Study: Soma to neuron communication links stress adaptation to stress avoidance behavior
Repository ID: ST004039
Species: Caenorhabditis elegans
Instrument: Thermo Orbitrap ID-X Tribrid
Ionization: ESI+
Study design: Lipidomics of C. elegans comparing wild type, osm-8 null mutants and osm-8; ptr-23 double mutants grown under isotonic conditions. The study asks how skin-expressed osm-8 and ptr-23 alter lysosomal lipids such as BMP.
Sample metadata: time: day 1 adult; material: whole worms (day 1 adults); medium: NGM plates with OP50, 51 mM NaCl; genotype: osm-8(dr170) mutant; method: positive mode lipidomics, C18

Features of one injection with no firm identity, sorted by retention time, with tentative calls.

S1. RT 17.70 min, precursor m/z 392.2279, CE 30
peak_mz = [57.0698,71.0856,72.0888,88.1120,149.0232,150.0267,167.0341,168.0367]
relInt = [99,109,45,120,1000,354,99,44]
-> Ion formula probably C18H34NO8+. This spectrum alone may not be enough to confirm it. Estimated probability 0.66. The spectrum may be mixed.
Fragment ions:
- 57.0698 = C4H9+
- 71.0856 = C5H11+
- 149.0232 = C8H5O3+
- 167.0341 = C8H7O4+

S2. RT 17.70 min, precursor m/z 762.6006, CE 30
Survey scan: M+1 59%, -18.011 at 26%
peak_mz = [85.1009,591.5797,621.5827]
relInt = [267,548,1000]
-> Composition C42H85NO8P+; not identified further.

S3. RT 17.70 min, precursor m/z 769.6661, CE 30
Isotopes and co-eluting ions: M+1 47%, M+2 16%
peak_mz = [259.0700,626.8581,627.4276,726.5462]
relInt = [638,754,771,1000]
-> Ion formula probably C45H89N2O7+. Another ion of the same compound would help confirm this. Some main peaks are unassigned, so the spectrum may be mixed.
